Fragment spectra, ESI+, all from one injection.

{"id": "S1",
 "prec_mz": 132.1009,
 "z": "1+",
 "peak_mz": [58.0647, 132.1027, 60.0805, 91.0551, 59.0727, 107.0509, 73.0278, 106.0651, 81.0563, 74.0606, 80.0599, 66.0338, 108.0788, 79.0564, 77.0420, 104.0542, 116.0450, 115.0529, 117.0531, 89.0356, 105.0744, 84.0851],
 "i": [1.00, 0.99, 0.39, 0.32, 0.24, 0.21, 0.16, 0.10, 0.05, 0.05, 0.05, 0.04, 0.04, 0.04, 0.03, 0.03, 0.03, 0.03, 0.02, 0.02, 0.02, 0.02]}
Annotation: Ion C6H14NO2+, likely [M+H]+ of C6H13NO2; structure open. Retention time: 1.6 min.
Peaks:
m/z 58.0647 C3H8N+ (loss of C3H6O2)
m/z 60.0805 C3H10N+ (loss of C3H4O2)
m/z 66.0338 C4H4N+ (loss of C2H10O2)
m/z 73.0278 C3H5O2+ (loss of C3H9N)
m/z 74.0606 C3H8NO+ (loss of C3H6O)
m/z 132.1027 C6H14NO2+ (precursor)
Ranked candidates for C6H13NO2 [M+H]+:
Beta-alanine betaine, C[N+](C)(C)CCC(=O)[O-], p=0.54
something else, p=0.46

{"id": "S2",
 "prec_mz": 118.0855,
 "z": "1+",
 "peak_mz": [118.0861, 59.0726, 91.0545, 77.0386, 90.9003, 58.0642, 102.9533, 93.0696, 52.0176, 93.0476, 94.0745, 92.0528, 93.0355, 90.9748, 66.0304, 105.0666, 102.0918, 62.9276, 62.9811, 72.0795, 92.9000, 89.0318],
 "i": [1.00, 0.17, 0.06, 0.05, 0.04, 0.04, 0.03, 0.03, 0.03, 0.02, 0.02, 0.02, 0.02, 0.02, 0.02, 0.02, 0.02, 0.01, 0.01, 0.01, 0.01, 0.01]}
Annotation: Composition C5H12NO2+; not identified further. Retention time: 1.7 min.

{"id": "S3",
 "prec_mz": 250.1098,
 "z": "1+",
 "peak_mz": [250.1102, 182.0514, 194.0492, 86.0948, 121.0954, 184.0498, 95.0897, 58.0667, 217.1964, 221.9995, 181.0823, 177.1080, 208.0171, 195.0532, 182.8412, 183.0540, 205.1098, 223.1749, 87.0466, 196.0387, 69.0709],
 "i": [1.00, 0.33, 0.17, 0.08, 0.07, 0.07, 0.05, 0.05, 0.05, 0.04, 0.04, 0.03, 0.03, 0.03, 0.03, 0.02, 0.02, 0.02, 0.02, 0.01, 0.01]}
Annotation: Composition C11H16N5S+; not identified further. A better scan would help confirm this. Retention time: 1.8 min.

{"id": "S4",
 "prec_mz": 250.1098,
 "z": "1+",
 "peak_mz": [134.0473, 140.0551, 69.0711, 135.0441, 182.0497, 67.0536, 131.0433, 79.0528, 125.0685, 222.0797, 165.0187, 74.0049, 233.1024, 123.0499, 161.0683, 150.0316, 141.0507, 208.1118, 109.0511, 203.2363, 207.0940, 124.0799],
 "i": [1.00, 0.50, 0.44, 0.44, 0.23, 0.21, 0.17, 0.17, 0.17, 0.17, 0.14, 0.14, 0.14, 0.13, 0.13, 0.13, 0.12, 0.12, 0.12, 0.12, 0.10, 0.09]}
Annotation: Ion C11H16N5S+, likely [M+H]+ of C11H15N5S; structure open. Class: Imidazopyrimidines. A better scan would help confirm this. Retention time: 1.8 min.
Peaks:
m/z 67.0536 C5H7+
m/z 69.0711 C5H9+
m/z 74.0049 C2H4NS+
m/z 79.0528 C6H7+
m/z 109.0511 C4H5N4+
m/z 134.0473 C5H4N5+
m/z 182.0497 C6H8N5S+ (loss of C5H8)
m/z 222.0797 C9H12N5S+ (loss of C2H4)
Ranked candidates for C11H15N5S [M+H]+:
N-(3-methylbut-2-enyl)-2-methylsulfanyl-7H-purin-6-amine, CSc1nc(NCC=C(C)C)c2[nH]cnc2n1, p=0.22
something else, p=0.78

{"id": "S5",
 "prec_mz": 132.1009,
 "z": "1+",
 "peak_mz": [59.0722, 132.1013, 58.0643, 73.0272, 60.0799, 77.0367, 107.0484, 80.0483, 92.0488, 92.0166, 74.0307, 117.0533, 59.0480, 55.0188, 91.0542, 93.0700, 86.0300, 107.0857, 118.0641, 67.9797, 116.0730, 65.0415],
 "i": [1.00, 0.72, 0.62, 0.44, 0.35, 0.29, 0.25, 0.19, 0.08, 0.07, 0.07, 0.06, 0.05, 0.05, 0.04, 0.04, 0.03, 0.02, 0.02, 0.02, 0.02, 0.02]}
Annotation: Ion C6H14NO2+, likely [M+H]+ of C6H13NO2; structure open. Retention time: 1.8 min.
Peaks:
m/z 55.0188 C3H3O+ (loss of C3H11NO)
m/z 58.0643 C3H8N+ (loss of C3H6O2)
m/z 59.0480 C3H7O+ (loss of C3H7NO)
m/z 60.0799 C3H10N+ (loss of C3H4O2)
m/z 73.0272 C3H5O2+ (loss of C3H9N)
m/z 80.0483 C5H6N+ (loss of CH8O2)
m/z 132.1013 C6H14NO2+ (precursor)
Ranked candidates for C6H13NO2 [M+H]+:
Beta-alanine betaine, C[N+](C)(C)CCC(=O)[O-], p=0.54
something else, p=0.46

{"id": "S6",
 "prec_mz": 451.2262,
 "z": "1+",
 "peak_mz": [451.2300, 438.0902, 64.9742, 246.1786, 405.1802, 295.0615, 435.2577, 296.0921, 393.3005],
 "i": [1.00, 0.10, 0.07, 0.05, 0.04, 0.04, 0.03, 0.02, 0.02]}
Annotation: Composition C22H36NaO8+; not identified further. Another ion of the same compound would help confirm this. Retention time: 1.9 min.

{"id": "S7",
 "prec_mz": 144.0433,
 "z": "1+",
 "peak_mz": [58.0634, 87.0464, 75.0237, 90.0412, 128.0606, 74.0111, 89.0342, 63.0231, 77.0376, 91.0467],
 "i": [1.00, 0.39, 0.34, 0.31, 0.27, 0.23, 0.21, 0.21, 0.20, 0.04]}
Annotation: Composition C9H6NO+; not identified further. A better scan would help confirm this. Much of the strong signal is not assigned to this ion. Retention time: 1.9 min.

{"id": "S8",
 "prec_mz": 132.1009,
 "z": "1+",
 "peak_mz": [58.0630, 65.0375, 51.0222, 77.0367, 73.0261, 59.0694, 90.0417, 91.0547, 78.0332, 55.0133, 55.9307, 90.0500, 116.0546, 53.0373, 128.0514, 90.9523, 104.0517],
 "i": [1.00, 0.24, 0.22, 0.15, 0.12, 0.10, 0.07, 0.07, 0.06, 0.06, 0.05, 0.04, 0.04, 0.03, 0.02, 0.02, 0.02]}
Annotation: Composition C6H14NO2+; not identified further. A better scan would help confirm this. Much of the strong signal is not assigned to this ion. Retention time: 1.9 min.

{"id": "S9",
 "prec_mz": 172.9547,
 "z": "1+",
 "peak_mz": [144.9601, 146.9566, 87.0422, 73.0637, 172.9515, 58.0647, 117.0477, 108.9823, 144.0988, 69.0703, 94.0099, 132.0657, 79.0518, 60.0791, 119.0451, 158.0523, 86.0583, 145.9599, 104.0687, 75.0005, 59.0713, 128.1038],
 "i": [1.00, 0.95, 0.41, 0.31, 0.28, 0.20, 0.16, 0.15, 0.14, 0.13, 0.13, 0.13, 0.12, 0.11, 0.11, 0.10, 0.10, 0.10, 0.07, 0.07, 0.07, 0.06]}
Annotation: Ion formula probably C7H3Cl2O+. A better scan would help confirm this. Much of the strong signal is not assigned to this ion. Retention time: 1.9 min.

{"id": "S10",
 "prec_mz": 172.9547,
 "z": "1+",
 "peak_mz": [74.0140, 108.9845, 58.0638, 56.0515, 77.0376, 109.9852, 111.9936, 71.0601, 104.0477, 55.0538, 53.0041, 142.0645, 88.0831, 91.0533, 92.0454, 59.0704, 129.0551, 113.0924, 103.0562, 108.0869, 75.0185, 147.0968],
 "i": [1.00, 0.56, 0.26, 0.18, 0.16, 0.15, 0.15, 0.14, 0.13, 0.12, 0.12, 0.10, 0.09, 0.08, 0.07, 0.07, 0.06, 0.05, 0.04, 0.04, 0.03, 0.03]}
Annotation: Unassigned. Retention time: 1.9 min.

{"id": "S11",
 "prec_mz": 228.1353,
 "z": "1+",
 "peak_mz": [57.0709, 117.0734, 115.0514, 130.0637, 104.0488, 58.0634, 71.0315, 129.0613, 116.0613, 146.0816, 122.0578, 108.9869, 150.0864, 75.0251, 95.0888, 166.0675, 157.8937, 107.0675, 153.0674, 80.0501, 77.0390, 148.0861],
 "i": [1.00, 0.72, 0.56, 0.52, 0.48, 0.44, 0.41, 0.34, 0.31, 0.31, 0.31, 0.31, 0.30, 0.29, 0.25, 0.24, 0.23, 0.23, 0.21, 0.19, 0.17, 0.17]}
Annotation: Ion C13H19NNaO+, likely [M+Na]+ of C13H19NO; structure open. Another ion of the same compound would help confirm this. Retention time: 2.0 min.
Peaks:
m/z 57.0709 C4H9+
m/z 58.0634 C3H8N+
m/z 77.0390 C6H5+
m/z 80.0501 C5H6N+
m/z 104.0488 C7H6N+
m/z 122.0578 C5H9NNaO+

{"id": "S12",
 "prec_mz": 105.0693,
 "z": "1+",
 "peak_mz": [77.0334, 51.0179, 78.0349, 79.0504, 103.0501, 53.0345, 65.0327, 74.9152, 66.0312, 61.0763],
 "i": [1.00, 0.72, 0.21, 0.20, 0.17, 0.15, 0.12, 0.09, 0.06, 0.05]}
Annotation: Ion formula probably C8H9+. A better scan would help confirm this. Much of the strong signal is not assigned to this ion. Retention time: 2.0 min.

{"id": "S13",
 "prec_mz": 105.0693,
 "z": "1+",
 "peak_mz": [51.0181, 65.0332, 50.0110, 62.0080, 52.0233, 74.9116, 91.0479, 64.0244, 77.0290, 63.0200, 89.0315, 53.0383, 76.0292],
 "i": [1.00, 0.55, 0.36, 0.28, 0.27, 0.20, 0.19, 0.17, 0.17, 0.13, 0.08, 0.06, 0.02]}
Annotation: Ion formula probably C8H9+. Much of the strong signal is not assigned to this ion. Retention time: 2.0 min.

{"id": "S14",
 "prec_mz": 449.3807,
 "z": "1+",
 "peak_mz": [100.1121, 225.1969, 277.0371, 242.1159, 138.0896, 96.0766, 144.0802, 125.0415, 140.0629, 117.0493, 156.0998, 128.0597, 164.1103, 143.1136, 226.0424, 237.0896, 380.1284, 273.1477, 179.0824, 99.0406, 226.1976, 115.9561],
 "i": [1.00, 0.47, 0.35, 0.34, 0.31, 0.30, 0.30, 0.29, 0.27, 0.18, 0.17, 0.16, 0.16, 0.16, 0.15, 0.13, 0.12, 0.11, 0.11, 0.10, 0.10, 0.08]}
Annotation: Tentatively Dicyclohexylurea, O=C(NC1CCCCC1)NC1CCCCC1 or a related isomer (C13H24N2O, [2M+H]+). Another ion of the same compound would help confirm this. Retention time: 2.0 min.
Peaks:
m/z 100.1121 C6H14N+
m/z 144.0802 C10H10N+
m/z 179.0824 C9H11N2O2+
m/z 225.1969 C13H25N2O+
m/z 242.1159 C15H16NO2+

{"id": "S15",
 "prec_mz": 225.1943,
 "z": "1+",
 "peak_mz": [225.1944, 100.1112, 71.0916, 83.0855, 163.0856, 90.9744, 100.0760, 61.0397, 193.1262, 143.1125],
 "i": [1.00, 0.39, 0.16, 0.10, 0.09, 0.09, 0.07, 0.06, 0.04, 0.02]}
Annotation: Tentatively Dicyclohexylurea, O=C(NC1CCCCC1)NC1CCCCC1 (C13H24N2O, [M+H]+). Class: Organic carbonic acids and derivatives. Retention time: 2.0 min.
Peaks:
m/z 83.0855 C6H11+
m/z 100.0760 C5H10NO+
m/z 100.1112 C6H14N+
m/z 225.1944 C13H25N2O+ (precursor)
Ranked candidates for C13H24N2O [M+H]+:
Dicyclohexylurea, O=C(NC1CCCCC1)NC1CCCCC1, p=0.66
something else, p=0.34

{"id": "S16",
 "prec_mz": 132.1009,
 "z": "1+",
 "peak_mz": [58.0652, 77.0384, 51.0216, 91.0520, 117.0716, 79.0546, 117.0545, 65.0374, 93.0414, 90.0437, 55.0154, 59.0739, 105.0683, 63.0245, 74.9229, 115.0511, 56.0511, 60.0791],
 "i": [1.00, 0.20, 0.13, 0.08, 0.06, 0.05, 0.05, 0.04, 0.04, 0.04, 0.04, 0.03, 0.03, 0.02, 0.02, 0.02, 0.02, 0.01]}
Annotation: Ion C6H14NO2+, likely [M+H]+ of C6H13NO2; structure open. A better scan would help confirm this. Retention time: 2.1 min.
Peaks:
m/z 51.0216 C4H3+ (loss of C2H11NO2)
m/z 58.0652 C3H8N+ (loss of C3H6O2)
m/z 65.0374 C5H5+ (loss of CH9NO2)
m/z 79.0546 C6H7+ (loss of 2 H2O + NH3)

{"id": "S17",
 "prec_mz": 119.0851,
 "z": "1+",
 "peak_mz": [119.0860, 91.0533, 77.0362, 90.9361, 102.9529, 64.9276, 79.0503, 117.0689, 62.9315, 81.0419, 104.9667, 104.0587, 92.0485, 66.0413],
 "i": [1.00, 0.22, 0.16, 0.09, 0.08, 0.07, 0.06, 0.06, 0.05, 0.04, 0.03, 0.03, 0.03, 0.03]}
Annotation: Composition C9H11+; not identified further. Retention time: 2.1 min.

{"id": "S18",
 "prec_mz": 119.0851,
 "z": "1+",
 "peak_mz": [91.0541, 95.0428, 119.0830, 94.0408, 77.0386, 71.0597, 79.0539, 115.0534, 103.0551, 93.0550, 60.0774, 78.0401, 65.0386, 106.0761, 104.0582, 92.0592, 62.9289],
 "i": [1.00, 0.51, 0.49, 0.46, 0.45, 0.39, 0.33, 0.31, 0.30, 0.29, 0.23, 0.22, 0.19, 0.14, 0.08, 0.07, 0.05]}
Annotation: Composition C9H11+; not identified further. Retention time: 2.1 min.

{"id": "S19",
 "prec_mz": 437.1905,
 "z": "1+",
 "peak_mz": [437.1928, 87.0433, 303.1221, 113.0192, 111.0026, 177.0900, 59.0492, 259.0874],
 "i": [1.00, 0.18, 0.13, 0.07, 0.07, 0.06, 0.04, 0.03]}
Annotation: Ion formula probably C24H30NaO6+. Another ion of the same compound would help confirm this. Retention time: 2.1 min.
Peaks:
m/z 59.0492 C3H7O+
m/z 87.0433 C4H7O2+
m/z 113.0192 C3H6NaO3+
m/z 177.0900 C11H13O2+
m/z 437.1928 C24H30NaO6+ (precursor)

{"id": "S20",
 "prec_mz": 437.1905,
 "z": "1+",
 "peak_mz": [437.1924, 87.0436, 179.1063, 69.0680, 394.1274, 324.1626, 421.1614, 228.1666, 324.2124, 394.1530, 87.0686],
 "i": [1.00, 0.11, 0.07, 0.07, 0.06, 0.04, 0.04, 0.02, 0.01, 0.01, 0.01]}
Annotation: Ion formula probably C24H30NaO6+. Another ion of the same compound would help confirm this. Retention time: 2.2 min.
Peaks:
m/z 69.0680 C5H9+
m/z 87.0436 C4H7O2+
m/z 179.1063 C11H15O2+
m/z 421.1614 C23H26NaO6+ (loss of CH4)
m/z 437.1924 C24H30NaO6+ (precursor)

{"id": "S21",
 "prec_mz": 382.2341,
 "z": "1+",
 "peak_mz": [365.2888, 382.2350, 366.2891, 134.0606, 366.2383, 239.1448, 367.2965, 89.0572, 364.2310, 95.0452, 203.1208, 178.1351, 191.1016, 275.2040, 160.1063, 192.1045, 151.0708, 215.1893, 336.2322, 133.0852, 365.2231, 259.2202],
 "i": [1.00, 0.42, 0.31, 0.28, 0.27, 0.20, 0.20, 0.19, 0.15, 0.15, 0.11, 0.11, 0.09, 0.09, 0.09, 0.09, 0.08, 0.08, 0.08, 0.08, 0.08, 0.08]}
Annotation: Ion formula probably C24H32NO3+. A better scan would help confirm this. Much of the strong signal is not assigned to this ion. Retention time: 2.3 min.

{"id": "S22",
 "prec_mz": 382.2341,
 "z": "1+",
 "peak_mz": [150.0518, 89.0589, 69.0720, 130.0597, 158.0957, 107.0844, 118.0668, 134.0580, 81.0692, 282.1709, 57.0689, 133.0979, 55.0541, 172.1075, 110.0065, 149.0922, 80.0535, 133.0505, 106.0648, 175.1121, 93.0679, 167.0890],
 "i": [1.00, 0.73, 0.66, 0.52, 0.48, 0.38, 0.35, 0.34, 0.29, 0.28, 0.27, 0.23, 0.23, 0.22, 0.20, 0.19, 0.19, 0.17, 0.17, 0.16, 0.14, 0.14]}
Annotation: Composition C24H32NO3+; not identified further. A better scan would help confirm this. Much of the strong signal is not assigned to this ion. Retention time: 2.3 min.

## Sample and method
Organism or sample type: Antarctic bacteria
MS platform: Agilent QTOF
Study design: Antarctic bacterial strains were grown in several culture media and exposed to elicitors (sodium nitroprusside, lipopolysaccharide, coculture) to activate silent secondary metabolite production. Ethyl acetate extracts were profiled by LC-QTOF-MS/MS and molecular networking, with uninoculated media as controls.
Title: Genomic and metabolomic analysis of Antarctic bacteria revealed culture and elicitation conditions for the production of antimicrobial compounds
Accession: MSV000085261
